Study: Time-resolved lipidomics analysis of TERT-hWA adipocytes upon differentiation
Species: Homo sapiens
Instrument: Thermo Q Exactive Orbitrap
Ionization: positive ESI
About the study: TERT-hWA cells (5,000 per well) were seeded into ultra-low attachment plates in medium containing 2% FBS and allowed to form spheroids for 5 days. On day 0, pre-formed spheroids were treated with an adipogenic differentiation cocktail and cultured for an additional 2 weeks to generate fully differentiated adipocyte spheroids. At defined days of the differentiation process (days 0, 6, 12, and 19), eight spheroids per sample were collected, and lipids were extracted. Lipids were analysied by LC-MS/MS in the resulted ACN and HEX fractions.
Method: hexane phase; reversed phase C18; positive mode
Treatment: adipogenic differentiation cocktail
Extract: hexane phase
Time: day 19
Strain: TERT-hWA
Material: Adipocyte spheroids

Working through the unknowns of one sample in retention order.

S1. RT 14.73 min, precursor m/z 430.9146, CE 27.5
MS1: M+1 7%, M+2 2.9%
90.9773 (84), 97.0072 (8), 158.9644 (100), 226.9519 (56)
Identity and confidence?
Likely salt cluster ion: C6H6O12Na7+.

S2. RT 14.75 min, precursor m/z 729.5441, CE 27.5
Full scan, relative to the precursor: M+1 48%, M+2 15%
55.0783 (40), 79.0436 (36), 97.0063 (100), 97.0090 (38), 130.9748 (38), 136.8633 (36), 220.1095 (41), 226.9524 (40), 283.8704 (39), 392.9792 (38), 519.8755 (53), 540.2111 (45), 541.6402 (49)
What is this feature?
Ion formula probably C43H78KO6+. Another ion of the same compound would help confirm this. Much of the strong signal is not assigned to this ion.

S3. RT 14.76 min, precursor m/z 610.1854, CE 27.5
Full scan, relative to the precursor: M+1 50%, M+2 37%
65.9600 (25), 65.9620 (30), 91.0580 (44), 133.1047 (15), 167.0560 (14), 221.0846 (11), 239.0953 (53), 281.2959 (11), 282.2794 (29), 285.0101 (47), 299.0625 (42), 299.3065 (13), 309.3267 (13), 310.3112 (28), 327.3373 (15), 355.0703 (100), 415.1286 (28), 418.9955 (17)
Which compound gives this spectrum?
Likely siloxane background ion.
